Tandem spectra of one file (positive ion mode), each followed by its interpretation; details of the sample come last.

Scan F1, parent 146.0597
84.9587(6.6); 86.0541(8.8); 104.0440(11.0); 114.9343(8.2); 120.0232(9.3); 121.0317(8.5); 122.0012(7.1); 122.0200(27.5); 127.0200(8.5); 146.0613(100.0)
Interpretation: Tentative composition C9H8NO+. A better scan would help confirm this. It comes off at 0.7 min.

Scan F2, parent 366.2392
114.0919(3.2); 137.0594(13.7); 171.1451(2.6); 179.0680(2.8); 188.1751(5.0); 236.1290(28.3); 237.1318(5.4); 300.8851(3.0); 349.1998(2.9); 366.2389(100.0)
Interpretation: Ion C19H32N3O4+, likely [M+H]+ of C19H31N3O4; structure open. Class: Phenols. A better scan would help confirm this. Confidence 0.84. It comes off at 2.0 min.
Assigned peaks: 366.2389 precursor | 236.1290 C13H18NO3+ | 188.1751 C9H22N3O+ | 137.0594 C8H9O2+ | 114.0919 C6H12NO+
Structure candidates for C19H31N3O4 [M+H]+, most likely first: 0.16 COc1cc(CCC(=O)NCCCNCCCCNC(C)=O)ccc1O (in silico) | 0.84 other

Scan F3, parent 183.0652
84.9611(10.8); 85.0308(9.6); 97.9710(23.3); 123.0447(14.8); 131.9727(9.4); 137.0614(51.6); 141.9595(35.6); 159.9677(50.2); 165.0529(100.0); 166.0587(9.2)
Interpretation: Composition C9H11O4+; not identified further. A better scan would help confirm this. It comes off at 1.2 min.

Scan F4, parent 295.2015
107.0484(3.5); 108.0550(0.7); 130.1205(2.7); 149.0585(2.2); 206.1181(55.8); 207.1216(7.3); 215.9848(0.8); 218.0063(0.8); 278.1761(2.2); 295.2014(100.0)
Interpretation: Ion C16H27N2O3+, likely [M+H]+ of C16H26N2O3; structure open. Confidence 0.87. It comes off at 1.0 min.
Assigned peaks: 295.2014 precursor | 206.1181 C12H16NO2+ | 107.0484 C7H7O+
Structure candidates for C16H26N2O3 [M+H]+, most likely first: 0.20 O=C(CCc1ccc(O)cc1)NCCCNCCCCO (in silico) | 0.80 other

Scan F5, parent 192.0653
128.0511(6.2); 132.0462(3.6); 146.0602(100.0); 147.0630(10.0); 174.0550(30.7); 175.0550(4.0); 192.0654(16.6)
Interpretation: Likely (2-oxo-2,3-dihydro-1H-indol-3-yl)acetic acid, O=C(O)CC1C(O)=Nc2ccccc21 (C10H9NO3, [M+H]+). Confidence 0.78. It comes off at 2.2 min.
Assigned peaks: 192.0654 precursor | 174.0550 C10H8NO2+ | 146.0602 C9H8NO+
Structure candidates for C10H9NO3 [M+H]+, most likely first: 0.78 (2-oxo-2,3-dihydro-1H-indol-3-yl)acetic acid, O=C(O)CC1C(O)=Nc2ccccc21 | 0.03 4-hydroxy-1,2-dihydroquinoline-2-carboxylic acid, O=C(O)C1C=C(O)c2ccccc2N1 | 0.19 other

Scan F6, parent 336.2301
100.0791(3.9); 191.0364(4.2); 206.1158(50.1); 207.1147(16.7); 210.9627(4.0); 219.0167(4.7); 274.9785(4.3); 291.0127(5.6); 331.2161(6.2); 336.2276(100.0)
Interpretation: Tentative composition C18H30N3O3+. A better scan would help confirm this. It comes off at 1.5 min.

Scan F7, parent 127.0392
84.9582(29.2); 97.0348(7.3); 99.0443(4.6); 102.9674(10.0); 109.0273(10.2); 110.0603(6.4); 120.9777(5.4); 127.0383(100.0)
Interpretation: Likely inorganic or metal-containing ion. Confidence 0.80. It comes off at 2.0 min.

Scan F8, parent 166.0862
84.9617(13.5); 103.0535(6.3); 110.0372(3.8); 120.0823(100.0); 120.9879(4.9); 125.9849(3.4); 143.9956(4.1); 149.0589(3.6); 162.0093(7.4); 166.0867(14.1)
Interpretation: Composition C9H12NO2+; not identified further. A better scan would help confirm this. It comes off at 0.5 min.

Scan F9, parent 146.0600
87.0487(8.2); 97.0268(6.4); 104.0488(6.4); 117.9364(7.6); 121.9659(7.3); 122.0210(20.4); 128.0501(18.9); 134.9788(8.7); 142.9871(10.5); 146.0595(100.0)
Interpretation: Composition C9H8NO+; not identified further. It comes off at 0.7 min.

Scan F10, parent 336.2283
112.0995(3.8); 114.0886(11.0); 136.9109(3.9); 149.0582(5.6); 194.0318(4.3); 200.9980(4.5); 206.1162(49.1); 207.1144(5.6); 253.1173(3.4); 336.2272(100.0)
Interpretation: Ion C18H30N3O3+, likely [M+H]+ of C18H29N3O3; structure open. A better scan would help confirm this. Confidence 0.90. It comes off at 1.6 min.
Assigned peaks: 336.2272 precursor | 207.1144 C11H15N2O2+ | 206.1162 C12H16NO2+
Structure candidates for C18H29N3O3 [M+H]+, most likely first: 0.18 CC(=O)NCCCCNCCCNC(=O)CCc1ccc(O)cc1 (in silico) | 0.82 other

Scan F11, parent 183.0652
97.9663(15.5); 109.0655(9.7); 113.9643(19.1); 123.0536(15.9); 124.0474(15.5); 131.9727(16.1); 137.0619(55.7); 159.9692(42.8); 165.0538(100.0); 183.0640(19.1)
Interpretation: Composition C9H11O4+; not identified further. It comes off at 1.2 min.

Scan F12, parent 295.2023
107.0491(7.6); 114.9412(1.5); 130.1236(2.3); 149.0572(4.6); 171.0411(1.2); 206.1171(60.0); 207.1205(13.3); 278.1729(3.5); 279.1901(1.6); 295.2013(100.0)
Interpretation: Ion C16H27N2O3+, likely [M+H]+ of C16H26N2O3; structure open. A better scan would help confirm this. Confidence 0.75. It comes off at 1.0 min.
Assigned peaks: 295.2013 precursor | 206.1171 C12H16NO2+ | 107.0491 C7H7O+

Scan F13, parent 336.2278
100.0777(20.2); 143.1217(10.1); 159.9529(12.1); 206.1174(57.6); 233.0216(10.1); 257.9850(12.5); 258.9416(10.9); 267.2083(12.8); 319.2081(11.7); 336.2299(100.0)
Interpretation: Composition C18H30N3O3+; not identified further. A better scan would help confirm this. It comes off at 1.5 min.

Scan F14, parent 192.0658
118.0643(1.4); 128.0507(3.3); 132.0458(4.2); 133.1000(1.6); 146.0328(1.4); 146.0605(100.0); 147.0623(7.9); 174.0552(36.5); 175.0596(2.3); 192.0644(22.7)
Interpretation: Likely (2-oxo-2,3-dihydro-1H-indol-3-yl)acetic acid, O=C(O)CC1C(O)=Nc2ccccc21 (C10H9NO3, [M+H]+). Confidence 0.78. It comes off at 2.2 min.
Assigned peaks: 192.0644 precursor | 174.0552 C10H8NO2+ | 146.0605 C9H8NO+
Structure candidates for C10H9NO3 [M+H]+, most likely first: 0.78 (2-oxo-2,3-dihydro-1H-indol-3-yl)acetic acid, O=C(O)CC1C(O)=Nc2ccccc21 | 0.03 4-hydroxy-1,2-dihydroquinoline-2-carboxylic acid, O=C(O)C1C=C(O)c2ccccc2N1 | 0.19 other

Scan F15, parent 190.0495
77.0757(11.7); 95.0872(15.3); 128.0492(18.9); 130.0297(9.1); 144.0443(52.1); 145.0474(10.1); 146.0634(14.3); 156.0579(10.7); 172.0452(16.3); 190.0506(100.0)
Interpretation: Ion C10H8NO3+, likely [M+H]+ of C10H7NO3; structure open. It comes off at 0.7 min.

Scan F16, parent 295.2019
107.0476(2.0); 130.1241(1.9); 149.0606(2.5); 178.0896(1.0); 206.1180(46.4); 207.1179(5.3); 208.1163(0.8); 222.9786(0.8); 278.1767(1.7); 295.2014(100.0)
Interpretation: Ion C16H27N2O3+, likely [M+H]+ of C16H26N2O3; structure open. A better scan would help confirm this. Confidence 0.75. It comes off at 1.0 min.
Assigned peaks: 295.2014 precursor | 206.1180 C12H16NO2+ | 149.0606 C9H9O2+

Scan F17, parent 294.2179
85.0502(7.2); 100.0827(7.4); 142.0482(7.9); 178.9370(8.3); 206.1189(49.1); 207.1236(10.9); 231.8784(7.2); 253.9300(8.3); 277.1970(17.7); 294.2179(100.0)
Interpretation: Composition C16H28N3O2+; not identified further. A better scan would help confirm this. It comes off at 0.5 min.

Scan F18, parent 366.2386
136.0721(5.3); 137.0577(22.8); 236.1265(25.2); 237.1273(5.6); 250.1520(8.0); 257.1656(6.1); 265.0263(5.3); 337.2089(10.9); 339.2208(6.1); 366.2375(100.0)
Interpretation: Composition C19H32N3O4+; not identified further. A better scan would help confirm this. It comes off at 1.9 min.

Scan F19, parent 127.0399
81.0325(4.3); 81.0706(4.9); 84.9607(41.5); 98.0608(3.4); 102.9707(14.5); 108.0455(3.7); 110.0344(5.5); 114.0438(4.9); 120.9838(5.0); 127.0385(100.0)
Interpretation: No confident formula. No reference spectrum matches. It comes off at 0.7 min.

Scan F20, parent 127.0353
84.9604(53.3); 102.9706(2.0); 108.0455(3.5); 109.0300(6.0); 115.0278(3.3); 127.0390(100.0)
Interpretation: Likely inorganic or metal-containing ion. Confidence 0.80. It comes off at 1.3 min.

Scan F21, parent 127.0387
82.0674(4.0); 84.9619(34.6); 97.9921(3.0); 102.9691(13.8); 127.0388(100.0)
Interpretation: Tentative composition C6H7O3+. It comes off at 0.6 min.

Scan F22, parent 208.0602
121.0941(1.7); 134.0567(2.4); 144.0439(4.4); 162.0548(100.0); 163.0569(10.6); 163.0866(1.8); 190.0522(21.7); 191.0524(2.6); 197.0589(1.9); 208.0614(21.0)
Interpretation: Ion C10H10NO4+, likely [M+H]+ of C10H9NO4; structure open. A better scan would help confirm this. Confidence 0.92. It comes off at 1.6 min.
Assigned peaks: 208.0614 precursor | 162.0548 C9H8NO2+ | 144.0439 C9H6NO+

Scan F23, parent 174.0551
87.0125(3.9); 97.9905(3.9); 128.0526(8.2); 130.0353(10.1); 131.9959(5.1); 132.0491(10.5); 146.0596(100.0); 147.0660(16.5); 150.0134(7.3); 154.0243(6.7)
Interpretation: Ion C10H8NO2+, likely [M+H]+ of C10H7NO2; structure open. A better scan would help confirm this. Confidence 0.83. It comes off at 2.2 min.
Assigned peaks: 146.0596 C9H8NO+
Structure candidates for C10H7NO2 [M+H]+, most likely first: 0.39 2-quinolinecarboxylic acid, O=C(O)c1ccc2ccccc2n1 | 0.61 other

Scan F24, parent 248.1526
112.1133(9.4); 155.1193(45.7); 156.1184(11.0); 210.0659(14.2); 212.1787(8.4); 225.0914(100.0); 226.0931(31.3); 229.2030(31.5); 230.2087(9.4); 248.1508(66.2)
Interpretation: Fragments with one fitting formula: 155.1193 C8H15N2O+, 112.1133 C7H14N+. No confident formula. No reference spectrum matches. It comes off at 2.3 min.

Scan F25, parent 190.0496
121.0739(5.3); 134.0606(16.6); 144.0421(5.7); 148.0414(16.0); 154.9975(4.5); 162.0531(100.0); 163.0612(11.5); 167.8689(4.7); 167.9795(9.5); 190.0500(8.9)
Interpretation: Tentative composition C10H8NO3+. A better scan would help confirm this. It comes off at 1.7 min.

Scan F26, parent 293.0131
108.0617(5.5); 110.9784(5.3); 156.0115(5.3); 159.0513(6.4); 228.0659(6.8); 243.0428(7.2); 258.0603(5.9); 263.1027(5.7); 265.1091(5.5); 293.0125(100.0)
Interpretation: Tentative composition C9H10N4NaO2S2+. A better scan would help confirm this. It comes off at 2.3 min.

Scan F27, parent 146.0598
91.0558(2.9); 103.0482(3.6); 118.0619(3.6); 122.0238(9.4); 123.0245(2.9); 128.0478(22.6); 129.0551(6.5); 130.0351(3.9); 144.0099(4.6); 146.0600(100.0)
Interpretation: Tentative composition C9H8NO+. A better scan would help confirm this. It comes off at 2.2 min.

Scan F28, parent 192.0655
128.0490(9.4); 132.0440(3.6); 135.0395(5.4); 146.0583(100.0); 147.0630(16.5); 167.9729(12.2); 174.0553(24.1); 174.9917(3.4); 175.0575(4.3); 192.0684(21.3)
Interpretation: Composition C10H10NO3+; not identified further. A better scan would help confirm this. It comes off at 2.2 min.

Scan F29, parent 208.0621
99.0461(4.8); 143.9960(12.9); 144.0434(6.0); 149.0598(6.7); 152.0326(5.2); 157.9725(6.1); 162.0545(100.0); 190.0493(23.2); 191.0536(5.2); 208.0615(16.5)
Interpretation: Reads as calcium adduct ion (CaC6H16O5+). Confidence 0.80. It comes off at 1.6 min.

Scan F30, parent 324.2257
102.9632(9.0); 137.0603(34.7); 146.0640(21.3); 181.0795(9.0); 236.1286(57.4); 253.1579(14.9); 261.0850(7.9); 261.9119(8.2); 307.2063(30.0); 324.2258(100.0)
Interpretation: Tentative composition C17H30N3O3+. A better scan would help confirm this. It comes off at 0.6 min.

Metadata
Organism or sample type: Homo sapiens
Acquired on: impact
Method: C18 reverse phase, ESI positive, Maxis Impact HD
Clinical group: healthy
Time: day 24
Extract: ethanol-water (9:1)
Material: feces
Project: Malawi Legume Study
Keywords: Stool, metabolomics
